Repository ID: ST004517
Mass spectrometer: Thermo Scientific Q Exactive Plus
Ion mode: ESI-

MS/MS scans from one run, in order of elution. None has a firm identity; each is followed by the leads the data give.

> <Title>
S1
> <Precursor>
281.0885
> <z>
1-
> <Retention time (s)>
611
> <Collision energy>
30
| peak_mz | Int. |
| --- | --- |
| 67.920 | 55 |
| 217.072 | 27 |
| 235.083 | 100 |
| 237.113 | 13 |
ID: Tentative composition C10H17O9-. A better scan would help confirm this. (p = 0.73).
Peak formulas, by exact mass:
- 217.072: C9H13O6- (loss of CH2O2 + H2O)
- 235.083: C9H15O7- (loss of CH2O2)

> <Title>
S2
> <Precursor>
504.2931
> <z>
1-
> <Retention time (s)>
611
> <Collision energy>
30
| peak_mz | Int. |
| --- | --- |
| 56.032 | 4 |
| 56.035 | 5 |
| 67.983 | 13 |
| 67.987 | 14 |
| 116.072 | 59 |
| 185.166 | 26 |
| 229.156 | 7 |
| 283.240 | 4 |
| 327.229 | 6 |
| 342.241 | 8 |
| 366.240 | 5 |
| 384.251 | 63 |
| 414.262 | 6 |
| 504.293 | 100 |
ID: Tentative composition C23H42N3O9-. (p = 0.51).
Peak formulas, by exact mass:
- 116.072: C5H10NO2-
- 185.166: C10H21N2O-
- 229.156: C11H21N2O3-
- 327.229: C17H31N2O4-
- 366.240: C19H32N3O4-
- 384.251: C19H34N3O5-
- 504.293: C23H42N3O9- precursor

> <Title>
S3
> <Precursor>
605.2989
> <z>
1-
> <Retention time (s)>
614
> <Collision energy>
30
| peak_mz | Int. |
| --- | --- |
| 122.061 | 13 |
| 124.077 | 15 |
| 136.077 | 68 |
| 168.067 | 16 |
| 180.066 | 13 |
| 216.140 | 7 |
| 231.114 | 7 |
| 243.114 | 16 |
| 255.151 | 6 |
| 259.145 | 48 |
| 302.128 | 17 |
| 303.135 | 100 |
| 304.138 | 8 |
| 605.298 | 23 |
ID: Tentative formulas, best first: C33H41N4O7- (score 0.11, explains 98%).

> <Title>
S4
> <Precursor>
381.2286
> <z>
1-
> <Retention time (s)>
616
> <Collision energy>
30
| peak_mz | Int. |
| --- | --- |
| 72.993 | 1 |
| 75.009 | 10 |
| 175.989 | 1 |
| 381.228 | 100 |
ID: Tentative composition C21H33O6-. (p = 0.81).
Peak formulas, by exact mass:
- 72.993: C2HO3-
- 75.009: C2H3O3-
- 381.228: C21H33O6- precursor

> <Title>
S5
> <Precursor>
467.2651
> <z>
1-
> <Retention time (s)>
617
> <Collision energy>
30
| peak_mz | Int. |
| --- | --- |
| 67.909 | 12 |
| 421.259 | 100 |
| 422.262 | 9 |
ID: Tentative composition C25H39O8-. A better scan would help confirm this. (p = 0.86).
Peak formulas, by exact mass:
- 421.259: C24H37O6- (loss of CH2O2)

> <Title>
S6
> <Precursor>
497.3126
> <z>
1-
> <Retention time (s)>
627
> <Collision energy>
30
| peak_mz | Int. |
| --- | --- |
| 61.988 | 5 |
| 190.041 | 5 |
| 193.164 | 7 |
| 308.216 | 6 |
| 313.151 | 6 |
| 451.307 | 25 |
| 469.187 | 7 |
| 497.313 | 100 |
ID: Tentative composition C27H45O8-.

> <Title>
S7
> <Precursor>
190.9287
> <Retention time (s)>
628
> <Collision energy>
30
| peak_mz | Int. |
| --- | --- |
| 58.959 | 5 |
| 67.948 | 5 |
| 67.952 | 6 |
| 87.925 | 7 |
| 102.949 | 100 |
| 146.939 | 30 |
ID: Reads as inorganic or metal-containing ion. (p = 0.80)

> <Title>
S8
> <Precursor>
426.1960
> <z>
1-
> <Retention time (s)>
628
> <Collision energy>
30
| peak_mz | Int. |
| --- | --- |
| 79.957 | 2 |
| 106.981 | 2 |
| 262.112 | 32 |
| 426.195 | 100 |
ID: Tentative composition C21H32NO6S-. (p = 0.54).
Peak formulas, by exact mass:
- 106.981: C2H3O3S-
- 262.112: C11H20NO4S-
- 426.195: C21H32NO6S- precursor

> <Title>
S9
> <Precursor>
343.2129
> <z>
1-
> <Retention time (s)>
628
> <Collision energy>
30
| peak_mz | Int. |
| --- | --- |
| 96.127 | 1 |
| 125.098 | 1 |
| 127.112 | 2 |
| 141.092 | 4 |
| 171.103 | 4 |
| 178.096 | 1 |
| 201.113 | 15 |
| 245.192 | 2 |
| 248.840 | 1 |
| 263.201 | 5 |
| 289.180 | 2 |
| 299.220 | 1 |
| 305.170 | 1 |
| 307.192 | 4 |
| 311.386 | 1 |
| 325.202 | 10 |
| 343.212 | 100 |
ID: Tentatively the lipid FA 18:2;O4 (C18H32O6, [M-H]-). (p = 0.62).
Peak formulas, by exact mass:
- 125.098: C8H13O-
- 127.112: C8H15O-
- 141.092: C8H13O2-
- 171.103: C9H15O3-
- 201.113: C10H17O4-
- 263.201: C17H27O2- (loss of CH4O4)
- 289.180: C18H25O3- (loss of 3 H2O)
- 307.192: C18H27O4- (loss of 2 H2O)
- 325.202: C18H29O5- (loss of H2O)
- 343.212: C18H31O6- precursor

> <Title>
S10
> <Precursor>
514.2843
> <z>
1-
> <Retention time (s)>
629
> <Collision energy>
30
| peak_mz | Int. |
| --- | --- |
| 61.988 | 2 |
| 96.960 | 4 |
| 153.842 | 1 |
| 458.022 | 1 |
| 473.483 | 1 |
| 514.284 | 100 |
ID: Tentative composition C26H44NO7S-. (p = 0.83).
Peak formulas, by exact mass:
- 96.960: HO4S-
- 514.284: C26H44NO7S- precursor

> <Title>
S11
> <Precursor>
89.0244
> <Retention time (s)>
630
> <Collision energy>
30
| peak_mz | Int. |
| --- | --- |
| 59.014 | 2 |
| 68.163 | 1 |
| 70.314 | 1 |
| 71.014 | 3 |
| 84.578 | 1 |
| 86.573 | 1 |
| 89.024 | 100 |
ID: Tentatively Glyceraldehyde, O=CC(O)CO or a related isomer (C3H6O3, [M-H]-).

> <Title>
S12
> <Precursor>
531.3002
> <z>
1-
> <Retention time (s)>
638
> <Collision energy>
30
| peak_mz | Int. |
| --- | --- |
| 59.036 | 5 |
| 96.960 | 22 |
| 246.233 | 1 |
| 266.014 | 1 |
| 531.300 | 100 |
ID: Tentatively 5b-Cyprinol sulfate, CC(CCCC(CO)COS(=O)(=O)O)C1CCC2C3C(O)CC4CC(O)CCC4(C)C3CC(O)C12C or a related isomer (C27H48O8S, [M-H]-). Class: Steroids and steroid derivatives. (p = 0.68).
Structure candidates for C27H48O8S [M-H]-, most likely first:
- 0.28 5b-Cyprinol sulfate, CC(CCCC(CO)COS(=O)(=O)O)C1CCC2C3C(O)CC4CC(O)CCC4(C)C3CC(O)C12C
- 0.07 CC(C)C(O)CCC(C)C1CC(OS(=O)(=O)O)C2C3CC(O)C4(O)CC(O)CCC4(C)C3CCC12C
- 0.06 CC(CCCC(CO)CO)C1CCC2C3C(O)CC4CC(OS(=O)(=O)O)CCC4(C)C3CC(O)C12C
- 0.59 not listed
Peak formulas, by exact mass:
- 96.960: HO4S-
- 531.300: C27H47O8S- precursor

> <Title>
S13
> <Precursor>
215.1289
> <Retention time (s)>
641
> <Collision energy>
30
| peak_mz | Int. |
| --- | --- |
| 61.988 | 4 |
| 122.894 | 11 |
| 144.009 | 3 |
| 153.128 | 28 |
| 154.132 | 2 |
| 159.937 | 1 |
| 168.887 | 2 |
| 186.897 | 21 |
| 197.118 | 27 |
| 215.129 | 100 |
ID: Tentative composition C11H19O4-. Class: Fatty Acyls. A better scan would help confirm this. (p = 0.85).
Peak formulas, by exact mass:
- 153.128: C10H17O- (loss of CH2O3)
- 197.118: C11H17O3- (loss of H2O)
- 215.129: C11H19O4- precursor

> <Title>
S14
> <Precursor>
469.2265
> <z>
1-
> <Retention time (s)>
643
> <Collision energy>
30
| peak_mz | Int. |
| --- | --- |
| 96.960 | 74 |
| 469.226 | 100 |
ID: Tentative composition C24H37O7S-. A better scan would help confirm this. (p = 0.69).
Peak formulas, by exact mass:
- 96.960: HO4S-
- 469.226: C24H37O7S- precursor

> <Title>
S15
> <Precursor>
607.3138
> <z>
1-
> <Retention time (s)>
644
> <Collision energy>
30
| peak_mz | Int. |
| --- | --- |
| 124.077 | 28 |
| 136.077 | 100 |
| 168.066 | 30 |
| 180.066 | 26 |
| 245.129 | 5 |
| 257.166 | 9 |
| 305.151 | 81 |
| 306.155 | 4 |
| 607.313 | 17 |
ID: C33H43N4O7-; most likely C33H44N4O7 as [M-H]-. No structure assigned. Class: Tetrapyrroles and derivatives. (p = 0.86).
Peak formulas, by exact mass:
- 124.077: C7H10NO-
- 136.077: C8H10NO-
- 168.066: C8H10NO3-
- 180.066: C9H10NO3-
- 245.129: C14H17N2O2-
- 257.166: C16H21N2O-
- 305.151: C16H21N2O4-
- 607.313: C33H43N4O7- precursor
